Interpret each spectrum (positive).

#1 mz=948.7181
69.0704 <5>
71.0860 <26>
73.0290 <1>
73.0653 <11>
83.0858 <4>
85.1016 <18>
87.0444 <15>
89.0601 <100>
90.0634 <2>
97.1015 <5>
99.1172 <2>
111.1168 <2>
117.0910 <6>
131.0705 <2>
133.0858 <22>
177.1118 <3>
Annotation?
Fragments with one fitting formula: 97.1015 C7H13+, 89.0601 C4H9O2+, 87.0444 C4H7O2+, 85.1016 C6H13+, 73.0653 C4H9O+, 71.0860 C5H11+. Retention 8.6 min.

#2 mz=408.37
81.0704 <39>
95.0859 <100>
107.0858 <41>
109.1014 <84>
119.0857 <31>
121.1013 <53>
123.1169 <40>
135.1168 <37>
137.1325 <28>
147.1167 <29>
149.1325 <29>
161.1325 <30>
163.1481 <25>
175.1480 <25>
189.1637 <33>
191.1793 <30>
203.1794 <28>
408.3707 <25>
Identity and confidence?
Tentative composition C30H47+. The selected precursor is its M+1 isotope peak. Estimated probability 0.72. Retention 8.4 min.

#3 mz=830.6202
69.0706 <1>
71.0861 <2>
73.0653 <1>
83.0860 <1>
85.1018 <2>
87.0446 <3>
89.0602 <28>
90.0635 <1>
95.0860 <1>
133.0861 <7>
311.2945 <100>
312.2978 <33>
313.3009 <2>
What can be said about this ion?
Fragments with one fitting formula: 89.0602 C4H9O2+. Retention 8.3 min.

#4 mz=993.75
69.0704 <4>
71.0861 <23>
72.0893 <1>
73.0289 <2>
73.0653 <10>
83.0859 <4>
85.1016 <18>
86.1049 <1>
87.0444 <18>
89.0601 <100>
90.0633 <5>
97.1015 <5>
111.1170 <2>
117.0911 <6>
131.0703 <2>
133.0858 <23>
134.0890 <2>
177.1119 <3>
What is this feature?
Ion C50H106NO17+, likely [M+NH4]+ of C50H102O17; structure open. The selected precursor is its M+1 isotope peak. Estimated probability 0.86. Retention 8.6 min.

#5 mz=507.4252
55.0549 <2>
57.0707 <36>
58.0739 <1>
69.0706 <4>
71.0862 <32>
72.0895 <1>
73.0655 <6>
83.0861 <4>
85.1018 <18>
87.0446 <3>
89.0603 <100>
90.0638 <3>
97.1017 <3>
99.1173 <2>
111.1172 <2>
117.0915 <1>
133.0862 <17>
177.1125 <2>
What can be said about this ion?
Fragments with one fitting formula: 89.0603 C4H9O2+, 85.1018 C6H13+, 73.0655 C4H9O+, 71.0862 C5H11+, 57.0707 C4H9+. Retention 8.2 min.

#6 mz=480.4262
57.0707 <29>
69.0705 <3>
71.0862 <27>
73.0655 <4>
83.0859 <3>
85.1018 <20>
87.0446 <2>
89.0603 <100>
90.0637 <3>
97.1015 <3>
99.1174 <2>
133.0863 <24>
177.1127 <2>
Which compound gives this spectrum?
Fragments with one fitting formula: 89.0603 C4H9O2+, 85.1018 C6H13+, 71.0862 C5H11+, 57.0707 C4H9+. Retention 8.2 min.

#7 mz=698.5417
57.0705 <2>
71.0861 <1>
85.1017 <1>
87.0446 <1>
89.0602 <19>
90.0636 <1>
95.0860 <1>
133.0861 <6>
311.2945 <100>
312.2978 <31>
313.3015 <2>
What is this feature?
Fragments with one fitting formula: 89.0602 C4H9O2+. Retention 8.3 min.

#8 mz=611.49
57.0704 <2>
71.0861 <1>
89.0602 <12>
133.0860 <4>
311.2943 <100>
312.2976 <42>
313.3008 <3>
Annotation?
Tentative composition C32H68NO9+. The selected precursor is its M+1 isotope peak. Estimated probability 0.63. Retention 8.3 min.

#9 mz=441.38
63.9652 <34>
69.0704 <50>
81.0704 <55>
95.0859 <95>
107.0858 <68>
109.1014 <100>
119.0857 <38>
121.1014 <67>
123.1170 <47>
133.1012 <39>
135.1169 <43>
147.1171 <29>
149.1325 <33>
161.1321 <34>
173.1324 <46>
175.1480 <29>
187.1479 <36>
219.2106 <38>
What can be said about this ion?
Fragments with one fitting formula: 173.1324 C13H17+, 161.1321 C12H17+, 149.1325 C11H17+, 119.0857 C9H11+, 109.1014 C8H13+, 107.0858 C8H11+, 95.0859 C7H11+, 81.0704 C6H9+, 69.0704 C5H9+. Retention 8.4 min.

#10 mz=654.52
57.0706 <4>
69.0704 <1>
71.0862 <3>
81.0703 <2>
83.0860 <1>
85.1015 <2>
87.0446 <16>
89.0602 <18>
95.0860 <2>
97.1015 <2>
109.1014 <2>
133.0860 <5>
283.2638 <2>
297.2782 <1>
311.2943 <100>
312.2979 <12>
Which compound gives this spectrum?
Fragments with one fitting formula: 89.0602 C4H9O2+, 87.0446 C4H7O2+. Retention 8.4 min.

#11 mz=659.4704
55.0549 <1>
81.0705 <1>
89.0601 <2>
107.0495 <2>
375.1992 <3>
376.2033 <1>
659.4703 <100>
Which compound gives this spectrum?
Fragments with one fitting formula: 107.0495 C7H7O+, 89.0601 C4H9O2+, 81.0705 C6H9+, 55.0549 C4H7+. Retention 8.4 min.

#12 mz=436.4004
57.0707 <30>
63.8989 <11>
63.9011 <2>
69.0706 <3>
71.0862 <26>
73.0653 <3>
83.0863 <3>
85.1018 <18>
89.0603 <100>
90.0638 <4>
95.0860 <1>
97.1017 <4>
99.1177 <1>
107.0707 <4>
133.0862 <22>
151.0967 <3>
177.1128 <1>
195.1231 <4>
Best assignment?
Fragments with one fitting formula: 89.0603 C4H9O2+, 85.1018 C6H13+, 71.0862 C5H11+, 57.0707 C4H9+. Retention 8.2 min.

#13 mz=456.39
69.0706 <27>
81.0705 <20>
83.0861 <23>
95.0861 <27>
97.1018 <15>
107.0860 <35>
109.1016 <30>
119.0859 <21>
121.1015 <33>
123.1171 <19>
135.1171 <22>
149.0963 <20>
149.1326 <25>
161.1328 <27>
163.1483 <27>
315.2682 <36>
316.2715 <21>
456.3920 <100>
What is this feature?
Fragments with one fitting formula: 163.1483 C12H19+, 161.1328 C12H17+, 149.1326 C11H17+, 149.0963 C10H13O+, 119.0859 C9H11+, 109.1016 C8H13+, 107.0860 C8H11+, 97.1018 C7H13+, 95.0861 C7H11+, 83.0861 C6H11+, 81.0705 C6H9+, 69.0706 C5H9+. Retention 8.2 min.

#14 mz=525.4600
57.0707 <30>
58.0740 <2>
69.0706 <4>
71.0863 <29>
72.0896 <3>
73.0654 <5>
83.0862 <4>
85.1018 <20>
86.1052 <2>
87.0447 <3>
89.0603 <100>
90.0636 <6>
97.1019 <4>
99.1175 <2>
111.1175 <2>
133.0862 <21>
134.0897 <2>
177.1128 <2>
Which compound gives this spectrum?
Fragments with one fitting formula: 89.0603 C4H9O2+, 85.1018 C6H13+, 73.0654 C4H9O+, 71.0863 C5H11+, 57.0707 C4H9+. Retention 8.2 min.

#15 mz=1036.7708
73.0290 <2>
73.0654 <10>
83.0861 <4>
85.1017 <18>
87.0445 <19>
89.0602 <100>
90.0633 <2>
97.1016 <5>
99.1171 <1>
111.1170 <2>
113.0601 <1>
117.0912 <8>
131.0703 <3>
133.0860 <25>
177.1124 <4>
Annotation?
Fragments with one fitting formula: 117.0912 C6H13O2+, 97.1016 C7H13+, 89.0602 C4H9O2+, 87.0445 C4H7O2+, 85.1017 C6H13+, 73.0654 C4H9O+. Retention 8.5 min.

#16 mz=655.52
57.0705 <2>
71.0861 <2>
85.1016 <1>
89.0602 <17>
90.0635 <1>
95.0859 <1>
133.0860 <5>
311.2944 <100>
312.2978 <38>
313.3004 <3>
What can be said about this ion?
Tentatively CCCCCCCCCCCCCCCCCC(=O)OCCOCCOCCOCCOCCOCCOCCOCCO or a related isomer (C34H68O10, [M+NH4]+). Likely class: Fatty Acyls. The selected precursor is its M+1 isotope peak. Estimated probability 0.61. Retention 8.3 min.

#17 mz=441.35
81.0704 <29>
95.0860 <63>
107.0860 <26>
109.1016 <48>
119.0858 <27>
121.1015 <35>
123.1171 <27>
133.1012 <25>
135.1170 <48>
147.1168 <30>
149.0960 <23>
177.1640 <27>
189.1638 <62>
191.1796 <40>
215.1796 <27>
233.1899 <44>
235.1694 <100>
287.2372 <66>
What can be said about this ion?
Fragments with one fitting formula: 119.0858 C9H11+, 109.1016 C8H13+, 107.0860 C8H11+, 95.0860 C7H11+, 81.0704 C6H9+. Retention 8.2 min.

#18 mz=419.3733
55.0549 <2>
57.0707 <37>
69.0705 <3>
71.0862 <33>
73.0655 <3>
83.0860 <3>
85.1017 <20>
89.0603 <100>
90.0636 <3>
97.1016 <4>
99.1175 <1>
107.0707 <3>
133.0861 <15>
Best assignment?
Fragments with one fitting formula: 89.0603 C4H9O2+, 85.1017 C6H13+, 71.0862 C5H11+, 57.0707 C4H9+. Retention 8.2 min.

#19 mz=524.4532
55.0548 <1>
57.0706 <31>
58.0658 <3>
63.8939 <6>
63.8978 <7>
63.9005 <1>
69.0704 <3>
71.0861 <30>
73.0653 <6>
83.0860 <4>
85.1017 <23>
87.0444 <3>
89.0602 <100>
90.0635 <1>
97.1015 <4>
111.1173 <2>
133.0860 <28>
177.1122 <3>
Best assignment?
Fragments with one fitting formula: 89.0602 C4H9O2+, 85.1017 C6H13+, 73.0653 C4H9O+, 71.0861 C5H11+, 57.0706 C4H9+. Retention 8.2 min.

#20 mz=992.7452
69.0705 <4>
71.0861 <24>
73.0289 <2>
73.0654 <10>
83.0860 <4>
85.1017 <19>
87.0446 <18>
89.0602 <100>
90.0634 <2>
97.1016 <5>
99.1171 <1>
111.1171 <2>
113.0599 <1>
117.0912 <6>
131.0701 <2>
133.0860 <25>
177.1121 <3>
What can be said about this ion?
Fragments with one fitting formula: 117.0912 C6H13O2+, 97.1016 C7H13+, 89.0602 C4H9O2+, 87.0446 C4H7O2+, 85.1017 C6H13+, 73.0654 C4H9O+, 71.0861 C5H11+. Retention 8.5 min.

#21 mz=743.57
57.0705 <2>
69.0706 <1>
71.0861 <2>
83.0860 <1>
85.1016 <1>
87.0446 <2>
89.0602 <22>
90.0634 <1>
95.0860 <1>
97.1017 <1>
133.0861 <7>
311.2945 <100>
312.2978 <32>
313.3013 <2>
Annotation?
Tentatively CCCCCCCCCCCCCCCCCC(=O)OCCOCCOCCOCCOCCOCCOCCOCCOCCOCCO or a related isomer (C38H76O12, [M+NH4]+). Likely class: Fatty Acyls. The selected precursor is its M+1 isotope peak. Estimated probability 0.61. Retention 8.3 min.

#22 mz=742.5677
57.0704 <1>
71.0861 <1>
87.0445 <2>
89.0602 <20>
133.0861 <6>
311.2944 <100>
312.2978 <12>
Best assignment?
Fragments with one fitting formula: 89.0602 C4H9O2+. Retention 8.3 min.

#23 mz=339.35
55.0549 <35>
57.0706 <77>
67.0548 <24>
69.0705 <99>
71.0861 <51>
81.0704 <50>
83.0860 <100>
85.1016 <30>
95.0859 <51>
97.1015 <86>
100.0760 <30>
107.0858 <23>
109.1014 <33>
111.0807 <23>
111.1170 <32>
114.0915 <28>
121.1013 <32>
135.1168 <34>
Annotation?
Fragments with one fitting formula: 114.0915 C6H12NO+, 111.1170 C8H15+, 111.0807 C7H11O+, 109.1014 C8H13+, 107.0858 C8H11+, 100.0760 C5H10NO+, 97.1015 C7H13+, 95.0859 C7H11+, 85.1016 C6H13+, 83.0860 C6H11+, 81.0704 C6H9+, 71.0861 C5H11+, 69.0705 C5H9+, 67.0548 C5H7+, 57.0706 C4H9+, 55.0549 C4H7+. Retention 8.4 min.

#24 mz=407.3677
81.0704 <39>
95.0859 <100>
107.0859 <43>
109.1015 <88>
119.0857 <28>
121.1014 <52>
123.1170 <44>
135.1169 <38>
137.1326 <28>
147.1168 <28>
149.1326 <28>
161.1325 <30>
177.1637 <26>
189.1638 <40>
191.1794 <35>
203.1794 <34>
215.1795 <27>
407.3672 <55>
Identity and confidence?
Fragments with one fitting formula: 161.1325 C12H17+, 149.1326 C11H17+, 137.1326 C10H17+, 119.0857 C9H11+, 109.1015 C8H13+, 107.0859 C8H11+, 95.0859 C7H11+, 81.0704 C6H9+. Retention 8.4 min.

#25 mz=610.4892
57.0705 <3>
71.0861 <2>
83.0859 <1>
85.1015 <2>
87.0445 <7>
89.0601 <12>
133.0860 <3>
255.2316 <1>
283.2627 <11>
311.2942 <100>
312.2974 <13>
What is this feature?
Fragments with one fitting formula: 89.0601 C4H9O2+, 87.0445 C4H7O2+. Retention 8.4 min.

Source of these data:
Source: Euphorbiaceae
Acquired on: Q-Exactive Plus
Study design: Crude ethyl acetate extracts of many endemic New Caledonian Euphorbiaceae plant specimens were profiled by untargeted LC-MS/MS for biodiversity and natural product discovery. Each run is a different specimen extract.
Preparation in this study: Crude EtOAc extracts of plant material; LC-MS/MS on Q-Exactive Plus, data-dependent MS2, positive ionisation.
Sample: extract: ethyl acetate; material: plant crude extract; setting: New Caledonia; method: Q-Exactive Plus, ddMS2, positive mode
Dataset: New Caledonian Euphorbiaceae part2
